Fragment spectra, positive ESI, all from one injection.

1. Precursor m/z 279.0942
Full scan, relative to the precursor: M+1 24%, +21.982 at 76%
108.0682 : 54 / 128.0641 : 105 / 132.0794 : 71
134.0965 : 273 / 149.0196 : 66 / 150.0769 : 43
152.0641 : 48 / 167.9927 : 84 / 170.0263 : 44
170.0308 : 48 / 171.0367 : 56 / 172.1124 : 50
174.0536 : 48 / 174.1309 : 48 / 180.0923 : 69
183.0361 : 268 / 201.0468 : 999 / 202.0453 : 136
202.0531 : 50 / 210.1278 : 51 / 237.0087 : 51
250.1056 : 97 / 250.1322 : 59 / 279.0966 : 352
[M+H]+ of C18H15OP, probably Triphenylphosphine oxide, O=P(c1ccccc1)(c1ccccc1)c1ccccc1. Estimated probability 0.75. Eluted at 705 s. Collision energy 15.
Fragment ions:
- m/z 201.0468 C12H10OP+ loss of C6H6
- m/z 279.0966 C18H16OP+ (precursor)
Ranked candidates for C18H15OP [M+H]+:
- Triphenylphosphine oxide, O=P(c1ccccc1)(c1ccccc1)c1ccccc1: 0.75
- none of these: 0.25

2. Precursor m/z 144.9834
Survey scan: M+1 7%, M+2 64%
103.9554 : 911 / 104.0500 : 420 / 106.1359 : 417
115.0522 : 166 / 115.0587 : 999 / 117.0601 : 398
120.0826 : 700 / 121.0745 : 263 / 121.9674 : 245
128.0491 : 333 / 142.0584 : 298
Best ion formula, uncertain: C5H2N2NaS+. A better scan would help confirm this. Some main peaks are unassigned, so the spectrum may be mixed. Eluted at 709 s. Collision energy 15.

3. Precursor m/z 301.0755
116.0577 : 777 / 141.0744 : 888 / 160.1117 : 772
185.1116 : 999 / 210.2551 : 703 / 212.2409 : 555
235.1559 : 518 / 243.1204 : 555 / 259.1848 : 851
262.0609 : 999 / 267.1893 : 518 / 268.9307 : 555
The ion is C18H15NaOP+. Another ion of the same compound would help confirm this. Some main peaks are unassigned, so the spectrum may be mixed. The spectrum may be mixed. Eluted at 712 s. Collision energy 15.

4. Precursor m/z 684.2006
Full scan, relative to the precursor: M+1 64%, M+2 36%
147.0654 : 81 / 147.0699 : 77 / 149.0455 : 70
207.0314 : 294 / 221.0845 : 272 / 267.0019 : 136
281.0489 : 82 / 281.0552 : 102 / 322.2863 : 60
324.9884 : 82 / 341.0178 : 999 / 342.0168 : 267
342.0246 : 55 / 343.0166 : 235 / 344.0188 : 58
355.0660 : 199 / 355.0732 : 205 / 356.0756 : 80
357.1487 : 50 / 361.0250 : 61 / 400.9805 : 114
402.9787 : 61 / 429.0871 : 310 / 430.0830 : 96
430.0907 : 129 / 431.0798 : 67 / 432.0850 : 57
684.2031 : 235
Likely siloxane background ion. Estimated probability 0.95. Eluted at 717 s. Collision energy 15.

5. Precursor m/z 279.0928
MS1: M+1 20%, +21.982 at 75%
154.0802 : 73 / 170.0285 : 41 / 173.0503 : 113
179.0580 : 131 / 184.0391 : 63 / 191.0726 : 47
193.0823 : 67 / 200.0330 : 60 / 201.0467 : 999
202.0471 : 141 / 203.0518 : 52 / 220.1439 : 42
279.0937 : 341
[M+H]+ of C18H15OP, probably Triphenylphosphine oxide, O=P(c1ccccc1)(c1ccccc1)c1ccccc1. Class: Benzene and substituted derivatives. A better scan would help confirm this. Estimated probability 0.78. Eluted at 725 s. Collision energy 15.
Fragment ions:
- m/z 201.0467 C12H10OP+ loss of C6H6
- m/z 279.0937 C18H16OP+ (precursor)
Ranked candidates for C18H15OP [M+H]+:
- Triphenylphosphine oxide, O=P(c1ccccc1)(c1ccccc1)c1ccccc1: 0.78
- none of these: 0.22

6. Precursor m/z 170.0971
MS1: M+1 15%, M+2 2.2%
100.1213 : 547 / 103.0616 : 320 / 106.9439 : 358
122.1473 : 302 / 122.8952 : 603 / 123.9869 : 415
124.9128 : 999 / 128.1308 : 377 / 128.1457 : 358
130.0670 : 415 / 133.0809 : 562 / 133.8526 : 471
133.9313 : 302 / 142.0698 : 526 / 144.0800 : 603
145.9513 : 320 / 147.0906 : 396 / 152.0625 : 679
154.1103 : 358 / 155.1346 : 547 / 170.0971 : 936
Best ion formula, uncertain: C12H12N+. A better scan would help confirm this. Some main peaks are unassigned, so the spectrum may be mixed. Eluted at 726 s. Collision energy 15.

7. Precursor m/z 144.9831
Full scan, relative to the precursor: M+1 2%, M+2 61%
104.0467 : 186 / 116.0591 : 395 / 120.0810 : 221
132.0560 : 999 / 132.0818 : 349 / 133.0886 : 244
Best ion formula, uncertain: C5H2N2NaS+. A better scan would help confirm this. Some main peaks are unassigned, so the spectrum may be mixed. Eluted at 736 s. Collision energy 15.

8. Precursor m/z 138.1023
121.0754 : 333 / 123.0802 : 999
The ion is C7H12N3+. A better scan would help confirm this. Estimated probability 0.97. The spectrum may be mixed. Eluted at 740 s. Collision energy 15.
Fragment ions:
- m/z 121.0754 C7H9N2+ loss of NH3
Ranked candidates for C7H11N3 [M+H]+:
- 2,4,6-triaminotoluene, Cc1c(N)cc(N)cc1N: 0.11
- 5-methylbenzene-1,2,4-triamine, Cc1cc(N)c(N)cc1N: 0.04
- none of these: 0.85

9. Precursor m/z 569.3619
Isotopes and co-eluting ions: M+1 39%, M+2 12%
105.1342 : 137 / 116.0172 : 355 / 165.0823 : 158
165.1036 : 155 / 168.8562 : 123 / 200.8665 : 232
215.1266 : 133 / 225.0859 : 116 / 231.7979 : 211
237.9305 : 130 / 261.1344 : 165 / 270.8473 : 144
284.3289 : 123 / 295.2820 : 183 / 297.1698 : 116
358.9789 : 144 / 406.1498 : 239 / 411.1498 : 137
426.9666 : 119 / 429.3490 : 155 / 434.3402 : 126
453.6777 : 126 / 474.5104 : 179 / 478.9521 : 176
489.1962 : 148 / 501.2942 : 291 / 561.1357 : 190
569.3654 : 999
Best ion formula, uncertain: C30H58KO5S+. Another ion of the same compound would help confirm this. Some main peaks are unassigned, so the spectrum may be mixed. Eluted at 743 s. Collision energy 15.

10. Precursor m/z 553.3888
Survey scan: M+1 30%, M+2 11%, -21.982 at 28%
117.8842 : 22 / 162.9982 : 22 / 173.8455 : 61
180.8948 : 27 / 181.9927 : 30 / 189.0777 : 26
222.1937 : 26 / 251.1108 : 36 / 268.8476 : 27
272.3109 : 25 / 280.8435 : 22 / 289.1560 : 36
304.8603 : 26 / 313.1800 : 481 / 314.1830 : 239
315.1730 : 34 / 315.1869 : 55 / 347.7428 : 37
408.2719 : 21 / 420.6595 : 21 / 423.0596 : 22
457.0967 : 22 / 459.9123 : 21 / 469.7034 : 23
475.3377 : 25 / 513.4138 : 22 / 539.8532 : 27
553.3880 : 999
Best ion formula, uncertain: C30H58NaO5S+. A better scan would help confirm this. Estimated probability 0.69. Eluted at 743 s. Collision energy 15.
Fragment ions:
- m/z 251.1108 C14H19O2S+
- m/z 313.1800 C15H30NaO3S+
- m/z 553.3880 C30H58NaO5S+ (precursor)
Ranked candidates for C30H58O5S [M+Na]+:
- Didodecyl 3,3'-sulphinylbispropionate, CCCCCCCCCCCCOC(=O)CC[S+]([O-])CCC(=O)OCCCCCCCCCCCC: 0.24
- none of these: 0.76

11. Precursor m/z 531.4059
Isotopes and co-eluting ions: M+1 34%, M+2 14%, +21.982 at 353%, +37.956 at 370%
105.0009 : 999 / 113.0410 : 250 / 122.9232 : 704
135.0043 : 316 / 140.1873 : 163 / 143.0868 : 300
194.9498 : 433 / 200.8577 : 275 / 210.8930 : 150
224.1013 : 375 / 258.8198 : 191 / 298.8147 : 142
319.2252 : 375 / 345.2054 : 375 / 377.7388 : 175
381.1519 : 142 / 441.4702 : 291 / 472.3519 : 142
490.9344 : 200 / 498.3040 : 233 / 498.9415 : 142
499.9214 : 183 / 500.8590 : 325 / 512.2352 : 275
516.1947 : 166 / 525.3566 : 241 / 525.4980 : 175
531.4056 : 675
The ion is C30H59O5S+. A better scan would help confirm this. Some main peaks are unassigned, so the spectrum may be mixed. Eluted at 744 s. Collision energy 15.

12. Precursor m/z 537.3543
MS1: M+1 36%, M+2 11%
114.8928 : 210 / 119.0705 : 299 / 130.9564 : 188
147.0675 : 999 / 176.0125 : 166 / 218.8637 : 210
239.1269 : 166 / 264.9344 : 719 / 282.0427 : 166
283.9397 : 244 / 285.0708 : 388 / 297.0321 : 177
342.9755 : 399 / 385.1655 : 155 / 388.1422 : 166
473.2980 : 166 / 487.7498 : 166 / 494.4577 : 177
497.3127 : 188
Best ion formula, uncertain: C29H54KO6+. Another ion of the same compound would help confirm this. Some main peaks are unassigned, so the spectrum may be mixed. Eluted at 749 s. Collision energy 15.

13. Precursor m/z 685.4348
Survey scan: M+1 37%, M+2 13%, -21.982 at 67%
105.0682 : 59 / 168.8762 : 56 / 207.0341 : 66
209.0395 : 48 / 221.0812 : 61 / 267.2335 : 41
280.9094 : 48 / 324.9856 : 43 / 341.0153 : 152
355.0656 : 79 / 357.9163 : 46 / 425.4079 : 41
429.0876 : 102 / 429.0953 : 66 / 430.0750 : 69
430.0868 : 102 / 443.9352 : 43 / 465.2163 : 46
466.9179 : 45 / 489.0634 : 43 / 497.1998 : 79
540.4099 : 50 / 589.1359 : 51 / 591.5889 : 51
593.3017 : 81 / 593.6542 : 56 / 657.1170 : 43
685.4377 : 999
The ion is C42H63NaO4P+. Another ion of the same compound would help confirm this. Eluted at 752 s. Collision energy 15.

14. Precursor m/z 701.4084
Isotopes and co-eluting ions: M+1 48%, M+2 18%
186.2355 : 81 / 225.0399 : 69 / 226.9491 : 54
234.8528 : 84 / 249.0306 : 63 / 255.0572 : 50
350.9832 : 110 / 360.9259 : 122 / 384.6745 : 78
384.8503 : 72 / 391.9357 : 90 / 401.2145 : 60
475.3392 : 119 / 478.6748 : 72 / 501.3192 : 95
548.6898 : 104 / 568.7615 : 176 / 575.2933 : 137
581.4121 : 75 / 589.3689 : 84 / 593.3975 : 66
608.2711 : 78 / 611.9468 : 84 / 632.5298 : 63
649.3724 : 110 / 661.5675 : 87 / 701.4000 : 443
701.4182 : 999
Best ion formula, uncertain: C42H63KO4P+. Another ion of the same compound would help confirm this. Eluted at 752 s. Collision energy 15.

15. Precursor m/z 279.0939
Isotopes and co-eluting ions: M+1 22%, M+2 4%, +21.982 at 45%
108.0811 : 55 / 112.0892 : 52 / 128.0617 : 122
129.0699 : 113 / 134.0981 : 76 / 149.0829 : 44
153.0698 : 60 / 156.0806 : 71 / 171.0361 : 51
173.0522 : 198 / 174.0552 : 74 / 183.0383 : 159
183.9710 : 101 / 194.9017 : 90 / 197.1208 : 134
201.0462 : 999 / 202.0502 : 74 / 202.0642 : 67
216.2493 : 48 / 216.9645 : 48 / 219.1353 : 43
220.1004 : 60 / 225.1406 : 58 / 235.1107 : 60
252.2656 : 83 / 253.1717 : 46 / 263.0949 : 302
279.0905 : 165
[M+H]+ of C18H15OP, probably Triphenylphosphine oxide, O=P(c1ccccc1)(c1ccccc1)c1ccccc1. Estimated probability 0.73. Eluted at 759 s. Collision energy 15.
Fragment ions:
- m/z 201.0462 C12H10OP+ loss of C6H6
- m/z 279.0905 C18H16OP+ (precursor)
Ranked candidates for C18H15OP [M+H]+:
- Triphenylphosphine oxide, O=P(c1ccccc1)(c1ccccc1)c1ccccc1: 0.73
- none of these: 0.27

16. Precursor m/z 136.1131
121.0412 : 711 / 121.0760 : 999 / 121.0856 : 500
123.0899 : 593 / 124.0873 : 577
The ion is C9H14N+. A better scan would help confirm this. Some main peaks are unassigned, so the spectrum may be mixed. The spectrum may be mixed. Eluted at 760 s. Collision energy 15.

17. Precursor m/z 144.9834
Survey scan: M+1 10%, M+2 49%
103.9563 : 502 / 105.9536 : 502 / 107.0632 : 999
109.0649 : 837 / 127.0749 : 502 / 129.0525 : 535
Best ion formula, uncertain: C5H2N2NaS+. A better scan would help confirm this. Some main peaks are unassigned, so the spectrum may be mixed. Eluted at 761 s. Collision energy 15.

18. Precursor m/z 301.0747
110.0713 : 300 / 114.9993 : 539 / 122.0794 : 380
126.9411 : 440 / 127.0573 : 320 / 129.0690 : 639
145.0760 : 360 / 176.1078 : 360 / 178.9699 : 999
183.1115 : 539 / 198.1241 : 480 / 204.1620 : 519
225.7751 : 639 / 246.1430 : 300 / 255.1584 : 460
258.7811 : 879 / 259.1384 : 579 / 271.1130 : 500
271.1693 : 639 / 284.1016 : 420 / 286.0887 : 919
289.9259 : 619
The ion is C18H15NaOP+. Another ion of the same compound would help confirm this. Some main peaks are unassigned, so the spectrum may be mixed. The spectrum may be mixed. Eluted at 768 s. Collision energy 15.

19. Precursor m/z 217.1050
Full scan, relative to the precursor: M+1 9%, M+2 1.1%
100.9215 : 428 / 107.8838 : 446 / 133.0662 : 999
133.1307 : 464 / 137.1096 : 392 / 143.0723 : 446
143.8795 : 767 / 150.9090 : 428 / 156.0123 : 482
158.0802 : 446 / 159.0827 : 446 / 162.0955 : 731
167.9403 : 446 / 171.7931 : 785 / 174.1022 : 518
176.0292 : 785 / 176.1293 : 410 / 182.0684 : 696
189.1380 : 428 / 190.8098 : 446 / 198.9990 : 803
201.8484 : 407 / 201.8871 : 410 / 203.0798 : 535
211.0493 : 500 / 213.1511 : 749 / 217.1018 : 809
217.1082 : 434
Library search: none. No confident formula. Losses from the precursor: H2O + NH3 to 182.0684. Eluted at 774 s. Collision energy 15.

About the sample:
MS platform: Waters SYNAPT G2-S
